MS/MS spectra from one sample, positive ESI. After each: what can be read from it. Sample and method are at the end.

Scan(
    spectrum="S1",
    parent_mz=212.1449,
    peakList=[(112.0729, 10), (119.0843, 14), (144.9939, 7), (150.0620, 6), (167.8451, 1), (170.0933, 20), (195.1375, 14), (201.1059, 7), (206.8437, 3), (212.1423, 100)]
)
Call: Ion formula probably C15H18N+. A better scan would help confirm this. Elutes at 395 s.

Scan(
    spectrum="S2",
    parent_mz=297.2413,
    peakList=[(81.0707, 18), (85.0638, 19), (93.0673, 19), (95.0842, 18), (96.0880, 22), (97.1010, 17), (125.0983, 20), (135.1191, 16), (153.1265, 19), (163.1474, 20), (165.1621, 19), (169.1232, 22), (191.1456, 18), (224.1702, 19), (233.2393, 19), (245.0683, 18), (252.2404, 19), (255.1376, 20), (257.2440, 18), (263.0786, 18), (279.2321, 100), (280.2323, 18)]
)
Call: Ion formula C18H33O3+; adduct and structure open. Much of the strong signal is not assigned to this ion. Elutes at 393 s.

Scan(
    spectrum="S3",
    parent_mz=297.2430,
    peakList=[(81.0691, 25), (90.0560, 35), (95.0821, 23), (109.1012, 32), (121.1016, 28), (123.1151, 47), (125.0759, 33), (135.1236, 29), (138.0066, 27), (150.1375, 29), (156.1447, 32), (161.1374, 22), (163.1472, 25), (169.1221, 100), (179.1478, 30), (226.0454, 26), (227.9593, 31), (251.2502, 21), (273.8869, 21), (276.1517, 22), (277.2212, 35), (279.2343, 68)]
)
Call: Ion formula C18H33O3+; adduct and structure open. Much of the strong signal is not assigned to this ion. Elutes at 394 s.

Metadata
Organism listed for the study: Homo sapiens
Mass spectrometer: maXis
Preparation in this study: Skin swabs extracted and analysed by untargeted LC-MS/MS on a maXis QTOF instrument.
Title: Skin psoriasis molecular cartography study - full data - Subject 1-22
Tags: Skin, Psoriasis
MassIVE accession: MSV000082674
